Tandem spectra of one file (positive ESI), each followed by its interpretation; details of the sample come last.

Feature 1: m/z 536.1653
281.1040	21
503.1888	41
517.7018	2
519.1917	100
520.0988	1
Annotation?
Reads as siloxane background ion. This scan alone may not settle the call. (p = 0.93). tR 212 s.

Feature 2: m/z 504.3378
99.0443	5	C5H7O2+
99.0805	25	C6H11O+
100.1122	14
102.8724	2
108.0443	9
117.0547	5	C5H9O3+
122.1094	2
126.9752	2
133.0859	100	C6H13O3+
143.1065	32	C8H15O2+
143.1341	2
148.0818	3
151.0965	6	C6H15O4+
157.1328	8
172.1572	11
177.1118	23	C8H17O4+
186.1533	3
187.1326	23	C10H19O3+
195.1871	2
215.1273	12	C11H19O4+
216.9906	6
231.1592	4	C12H23O4+
271.1999	2
283.1718	3
306.7043	2
327.2027	3
342.3153	2
487.3109	8	C22H47O11+
Identity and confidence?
Ion C22H50NO11+, likely [M+NH4]+ of C22H46O11; structure open. (p = 0.88). tR 240 s.
Possible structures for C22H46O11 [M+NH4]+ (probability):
- 0.06 CCC(O)COCCOCCOCCOCCOCCOCCOCCOCCOCCO
- 0.06 CCOCCOCCOCCOCCOCCOCCOCCOCCOCCOCCO
- 0.03 CCCCOC(O)COCCOCCOCCOCCOCCOCCOCCOCCO
- 0.85 not listed

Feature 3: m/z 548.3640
99.0442	2
99.0805	24	C6H11O+
100.1121	4
103.0387	2
106.8900	1
107.0702	1
113.0956	2
117.0544	3
117.0910	1
131.0701	5	C6H11O3+
133.0859	100	C6H13O3+
133.1341	1
141.0915	2
143.1066	25	C8H15O2+
151.0966	3
171.1489	2
175.0957	3
177.1118	22	C8H17O4+
187.1326	19	C10H19O3+
195.1225	4	C8H19O5+
221.1365	2
231.1587	7	C12H23O4+
239.1485	3
249.1659	1
283.1724	1
293.1959	2
327.2017	2
531.3408	4	C24H51O12+
What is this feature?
Ion C24H54NO12+, likely [M+NH4]+ of C24H50O12; structure open. (p = 0.82). tR 238 s.

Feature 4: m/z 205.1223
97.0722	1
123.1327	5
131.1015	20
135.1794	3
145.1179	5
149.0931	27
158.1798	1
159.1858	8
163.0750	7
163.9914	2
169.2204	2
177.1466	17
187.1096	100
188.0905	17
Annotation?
Ion C13H17O2+, likely [M+H]+ of C13H16O2; structure open. tR 252 s.

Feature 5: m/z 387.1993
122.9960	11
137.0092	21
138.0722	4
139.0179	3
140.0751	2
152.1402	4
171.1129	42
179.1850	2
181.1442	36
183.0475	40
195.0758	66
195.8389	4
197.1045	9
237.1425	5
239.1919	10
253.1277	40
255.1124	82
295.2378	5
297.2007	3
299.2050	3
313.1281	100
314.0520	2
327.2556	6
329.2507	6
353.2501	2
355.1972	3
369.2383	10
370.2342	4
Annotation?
Ion formula probably C17H32NaO8+. This scan alone may not settle the call. tR 256 s.

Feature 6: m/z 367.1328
90.0551	8	C3H8NO2+
91.0543	3
114.0373	6	C5H8NS+
116.0707	7	C5H10NO2+
140.1435	1
160.0427	100	C6H10NO2S+
172.0427	2
176.0706	7	C10H10NO2+
186.0582	1
200.0374	5	C8H10NO3S+
203.0814	4	C11H11N2O2+
208.0966	7	C11H14NO3+
217.0640	45
218.0481	2
220.0425	16	C11H10NO2S+
232.0636	5	C9H14NO4S+
234.0581	8	C12H12NO2S+
249.0900	1
289.1000	1
317.0954	5	C16H17N2O3S+
321.1274	1
335.1062	26	C16H19N2O4S+
367.1351	4	precursor
Identity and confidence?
Tentatively COC(=O)C(NC(=O)Cc1ccccc1)C1NC(C(=O)O)C(C)(C)S1 or a related isomer (C17H22N2O5S, [M+H]+). (p = 0.52). tR 232 s.
Possible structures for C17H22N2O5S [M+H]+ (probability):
- 0.42 COC(=O)C(NC(=O)Cc1ccccc1)C1NC(C(=O)O)C(C)(C)S1
- 0.58 not listed

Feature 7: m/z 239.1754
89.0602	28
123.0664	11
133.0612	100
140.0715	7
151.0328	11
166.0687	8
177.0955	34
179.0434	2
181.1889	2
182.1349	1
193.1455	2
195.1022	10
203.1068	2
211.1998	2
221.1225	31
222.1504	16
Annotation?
Fragments with one fitting formula: 140.0715 C7H10NO2+, 89.0602 C4H9O2+. Commonly read as 89.0602 (polyethylene glycol unit), though other structures fit. tR 234 s.

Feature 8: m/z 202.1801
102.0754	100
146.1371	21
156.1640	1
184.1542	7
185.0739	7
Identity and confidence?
The ion is C11H24NO2+. Some main peaks are unassigned, so the spectrum may be mixed. tR 230 s.

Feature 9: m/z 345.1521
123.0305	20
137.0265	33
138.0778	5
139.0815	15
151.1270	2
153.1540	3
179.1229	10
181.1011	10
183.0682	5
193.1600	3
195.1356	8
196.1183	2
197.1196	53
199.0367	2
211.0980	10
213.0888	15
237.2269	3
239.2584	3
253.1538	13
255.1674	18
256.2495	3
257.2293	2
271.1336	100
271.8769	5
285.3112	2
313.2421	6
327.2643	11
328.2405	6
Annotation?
Ion formula probably C14H26NaO8+. This scan alone may not settle the call. Some main peaks are unassigned, so the spectrum may be mixed. tR 278 s.

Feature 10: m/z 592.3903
99.0805	24	C6H11O+
100.1117	1
107.0702	1
113.0962	1
117.0542	1
131.0700	6	C6H11O3+
133.0858	100	C6H13O3+
143.1066	21	C8H15O2+
151.0962	4
175.0960	2
177.1118	20	C8H17O4+
187.1325	15	C10H19O3+
195.1223	5	C8H19O5+
221.1382	3
231.1588	7	C12H23O4+
239.1490	3
275.1836	1
283.1747	1
293.1975	1
337.2196	1
575.3594	2
Best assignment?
Ion formula probably C26H58NO13+. (p = 0.62). tR 241 s.
Possible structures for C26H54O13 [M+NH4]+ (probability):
- 0.16 OCCOCCOCCOCCOCCOCCCCOCCOCCOCCOCCOCCOCCO
- 0.84 not listed

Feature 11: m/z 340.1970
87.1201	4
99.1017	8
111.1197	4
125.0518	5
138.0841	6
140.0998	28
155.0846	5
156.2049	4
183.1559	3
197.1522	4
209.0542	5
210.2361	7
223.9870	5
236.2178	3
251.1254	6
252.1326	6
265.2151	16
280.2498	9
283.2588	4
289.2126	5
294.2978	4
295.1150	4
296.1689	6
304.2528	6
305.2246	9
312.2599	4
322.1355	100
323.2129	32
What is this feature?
Ion formula probably C14H30NO8+. This ion alone may not settle the call. Some main peaks are unassigned, so the spectrum may be mixed. tR 274 s.

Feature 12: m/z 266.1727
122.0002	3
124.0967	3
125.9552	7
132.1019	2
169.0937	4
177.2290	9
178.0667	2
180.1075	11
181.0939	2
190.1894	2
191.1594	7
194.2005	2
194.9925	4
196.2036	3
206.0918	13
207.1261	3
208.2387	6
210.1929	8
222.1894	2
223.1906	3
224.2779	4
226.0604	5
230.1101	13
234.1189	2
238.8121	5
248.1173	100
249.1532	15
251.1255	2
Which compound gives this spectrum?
The ion is C13H25NNaO3+. This ion alone may not settle the call. tR 248 s.

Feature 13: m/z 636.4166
97.0215	1
99.0805	17	C6H11O+
103.0750	2
131.0701	3
133.0858	100	C6H13O3+
140.0236	1
143.1065	18	C8H15O2+
151.0966	4	C6H15O4+
152.0630	1
175.0963	3
177.1117	17	C8H17O4+
187.1325	9	C10H19O3+
195.1217	3
205.7804	2
208.1328	1
221.1369	2
231.1585	5	C12H23O4+
238.8361	1
239.1483	5	C10H23O6+
276.8215	1
287.6956	1
343.2164	1
434.3939	1
619.3962	2
Which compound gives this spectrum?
Ion formula probably C28H62NO14+. (p = 0.64). tR 258 s.
Possible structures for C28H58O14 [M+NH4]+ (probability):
- 0.08 OCCOCCOCCOCCOCCOCCOCCCCOCCOCCOCCOCCOCCOCCO (in silico)
- 0.03 OCCOCCOCCOCCOCCOCCCCOCCOCCOCCOCCOCCOCCOCCO (in silico)
- 0.89 not listed

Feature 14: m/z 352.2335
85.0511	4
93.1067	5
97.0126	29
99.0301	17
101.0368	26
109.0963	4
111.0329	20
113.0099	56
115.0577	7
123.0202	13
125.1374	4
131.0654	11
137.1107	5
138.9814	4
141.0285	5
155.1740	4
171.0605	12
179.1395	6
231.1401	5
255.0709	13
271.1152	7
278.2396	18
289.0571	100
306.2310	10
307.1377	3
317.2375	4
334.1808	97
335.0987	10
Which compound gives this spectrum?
The ion is C16H34NO7+. This scan alone may not settle the call. Some main peaks are unassigned, so the spectrum may be mixed. tR 266 s.

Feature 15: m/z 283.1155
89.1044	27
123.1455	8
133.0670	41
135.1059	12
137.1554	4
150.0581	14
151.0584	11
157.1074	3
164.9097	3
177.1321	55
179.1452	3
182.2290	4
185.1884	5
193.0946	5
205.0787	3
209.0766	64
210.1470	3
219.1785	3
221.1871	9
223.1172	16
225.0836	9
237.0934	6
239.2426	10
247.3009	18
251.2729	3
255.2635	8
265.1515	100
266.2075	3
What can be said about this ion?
Ion formula probably C12H20NaO6+. Some main peaks are unassigned, so the spectrum may be mixed. tR 209 s.

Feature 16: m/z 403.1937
105.0700	10	C8H9+
121.0649	7	C8H9O+
123.0417	51	C5H8NaO2+
125.0210	4	C4H6NaO3+
137.0573	51	C6H10NaO2+
138.0653	6
139.0729	10	C6H12NaO2+
151.0730	8	C7H12NaO2+
165.0518	4	C7H10NaO3+
179.0678	8	C8H12NaO3+
179.1042	6	C9H16NaO2+
181.0834	31	C8H14NaO3+
183.0625	25	C7H12NaO4+
195.0989	33	C9H16NaO3+
197.0781	67	C8H14NaO4+
197.1145	16	C9H18NaO3+
211.0939	26	C9H16NaO4+
211.1303	7	C10H20NaO3+
237.1098	8	C11H18NaO4+
253.1412	5	C12H22NaO4+
255.1201	73	C11H20NaO5+
255.1578	6
269.1357	6	C12H22NaO5+
271.1145	26	C11H20NaO6+
271.1513	6	C12H24NaO5+
313.1630	4
329.1574	52
403.1963	100	precursor
Which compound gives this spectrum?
Ion C17H32NaO9+, likely [M+Na]+ of C17H32O9; structure open. (p = 0.77). tR 278 s.

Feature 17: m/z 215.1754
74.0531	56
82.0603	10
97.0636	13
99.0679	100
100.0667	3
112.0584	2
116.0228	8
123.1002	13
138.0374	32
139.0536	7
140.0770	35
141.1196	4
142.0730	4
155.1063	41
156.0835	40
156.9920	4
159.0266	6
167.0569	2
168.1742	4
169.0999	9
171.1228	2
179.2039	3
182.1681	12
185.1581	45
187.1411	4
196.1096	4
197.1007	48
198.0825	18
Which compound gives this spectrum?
Ion formula probably C11H23N2O2+. Some main peaks are unassigned, so the spectrum may be mixed. tR 237 s.

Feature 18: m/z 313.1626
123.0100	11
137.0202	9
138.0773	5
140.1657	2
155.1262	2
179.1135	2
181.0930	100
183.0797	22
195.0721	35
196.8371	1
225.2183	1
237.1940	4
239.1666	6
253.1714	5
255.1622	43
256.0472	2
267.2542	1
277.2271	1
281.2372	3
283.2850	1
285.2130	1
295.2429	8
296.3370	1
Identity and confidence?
Ion formula probably C14H26NaO6+. This scan alone may not settle the call. Some main peaks are unassigned, so the spectrum may be mixed. tR 255 s.

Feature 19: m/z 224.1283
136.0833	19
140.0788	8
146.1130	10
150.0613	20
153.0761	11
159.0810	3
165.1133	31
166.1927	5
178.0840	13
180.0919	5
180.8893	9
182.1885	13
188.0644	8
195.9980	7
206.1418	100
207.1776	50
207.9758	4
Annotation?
The ion is C12H18NO3+. This scan alone may not settle the call. Some main peaks are unassigned, so the spectrum may be mixed. tR 224 s.

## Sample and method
Source: Homo sapiens
MS platform: LTQ Orbitrap Velos
Extract: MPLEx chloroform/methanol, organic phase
Treatment: mock infection
Time: 36 h
Method: lipidomics, positive mode, LTQ Orbitrap Velos, HSS T3 column
Material: primary human airway epithelial cells
Data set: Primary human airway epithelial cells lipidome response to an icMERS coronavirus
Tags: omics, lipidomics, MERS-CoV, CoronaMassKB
